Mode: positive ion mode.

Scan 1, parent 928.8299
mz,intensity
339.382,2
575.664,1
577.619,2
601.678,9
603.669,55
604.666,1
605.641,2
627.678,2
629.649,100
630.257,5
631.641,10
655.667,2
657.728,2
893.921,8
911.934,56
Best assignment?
Tentative composition C59H110NO6+. A better scan would help confirm this. Estimated probability 0.75. Retention 4279 s.
Peaks: 631.641 C43H83O2+

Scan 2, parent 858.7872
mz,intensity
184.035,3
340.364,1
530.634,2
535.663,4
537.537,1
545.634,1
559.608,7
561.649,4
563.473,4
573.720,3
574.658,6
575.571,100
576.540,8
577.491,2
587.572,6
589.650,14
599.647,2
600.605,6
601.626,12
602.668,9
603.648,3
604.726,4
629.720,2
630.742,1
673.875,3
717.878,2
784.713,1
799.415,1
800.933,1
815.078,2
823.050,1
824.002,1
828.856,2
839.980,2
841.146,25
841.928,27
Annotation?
Tentative composition C55H104NO5+. A better scan would help confirm this. Retention 4280 s.

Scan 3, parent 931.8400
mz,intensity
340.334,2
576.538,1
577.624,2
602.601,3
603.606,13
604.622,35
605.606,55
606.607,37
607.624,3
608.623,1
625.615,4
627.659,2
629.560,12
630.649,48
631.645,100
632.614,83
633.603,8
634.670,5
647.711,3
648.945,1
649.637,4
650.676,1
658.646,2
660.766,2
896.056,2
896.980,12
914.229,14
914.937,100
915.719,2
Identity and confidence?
Tentative composition C58H111N2O6+. Another ion of the same compound would help confirm this. Estimated probability 0.70. Retention 4273 s.
Peaks: 603.606 C41H79O2+; 629.560 C40H73N2O3+; 631.645 C42H83N2O+

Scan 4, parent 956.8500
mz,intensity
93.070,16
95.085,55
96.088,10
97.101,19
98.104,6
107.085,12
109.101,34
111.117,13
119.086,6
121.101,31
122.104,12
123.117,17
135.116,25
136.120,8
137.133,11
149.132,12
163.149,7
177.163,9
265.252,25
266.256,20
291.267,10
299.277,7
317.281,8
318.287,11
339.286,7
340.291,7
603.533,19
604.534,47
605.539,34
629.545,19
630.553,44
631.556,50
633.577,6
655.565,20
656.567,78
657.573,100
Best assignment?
Tentative composition C61H112NO6+. The selected precursor is its M+2 isotope peak. Estimated probability 0.67. Retention 4281 s.

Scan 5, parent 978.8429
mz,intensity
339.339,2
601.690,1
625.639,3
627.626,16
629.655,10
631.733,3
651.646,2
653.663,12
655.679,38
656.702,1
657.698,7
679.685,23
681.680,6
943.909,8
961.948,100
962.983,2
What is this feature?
Tentative composition C63H112NO6+. Some main peaks are unassigned, so the spectrum may be mixed. Retention 4272 s.

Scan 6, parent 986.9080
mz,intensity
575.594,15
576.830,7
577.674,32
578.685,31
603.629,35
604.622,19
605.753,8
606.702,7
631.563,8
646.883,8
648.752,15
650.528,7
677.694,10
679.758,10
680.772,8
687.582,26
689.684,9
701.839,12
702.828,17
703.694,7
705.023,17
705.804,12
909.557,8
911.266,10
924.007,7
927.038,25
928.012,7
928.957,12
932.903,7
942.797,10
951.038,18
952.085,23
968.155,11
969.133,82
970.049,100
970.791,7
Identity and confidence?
Tentative composition C63H120NO6+. Retention 4277 s.

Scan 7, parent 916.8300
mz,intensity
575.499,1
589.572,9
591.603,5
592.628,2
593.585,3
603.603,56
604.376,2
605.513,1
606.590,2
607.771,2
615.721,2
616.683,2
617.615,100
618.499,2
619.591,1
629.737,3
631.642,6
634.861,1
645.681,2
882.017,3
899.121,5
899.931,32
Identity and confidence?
Tentative composition C58H110NO6+. A better scan would help confirm this. Retention 4282 s.

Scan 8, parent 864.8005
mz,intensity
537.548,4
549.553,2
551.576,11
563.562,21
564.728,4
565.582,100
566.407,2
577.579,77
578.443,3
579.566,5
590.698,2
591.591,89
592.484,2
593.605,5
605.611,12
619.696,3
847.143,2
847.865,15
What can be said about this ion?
Ion formula C54H106NO6+; adduct and structure open. Likely class: Glycerolipids. A better scan would help confirm this. Estimated probability 0.97. Retention 4280 s.
Peaks: 551.576 C37H75O2+

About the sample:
Source: Homo sapiens
Acquired on: LTQ Orbitrap Velos
Study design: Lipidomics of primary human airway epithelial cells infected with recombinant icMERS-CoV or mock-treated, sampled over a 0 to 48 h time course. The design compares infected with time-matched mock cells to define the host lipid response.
Method: lipidomics, positive mode, LC-MS/MS, LTQ Orbitrap Velos
Treatment: icMERS-CoV infection
Extract: MPLEx chloroform/methanol, lipid phase
Material: primary human airway epithelial cells
Time: 0 h
Project: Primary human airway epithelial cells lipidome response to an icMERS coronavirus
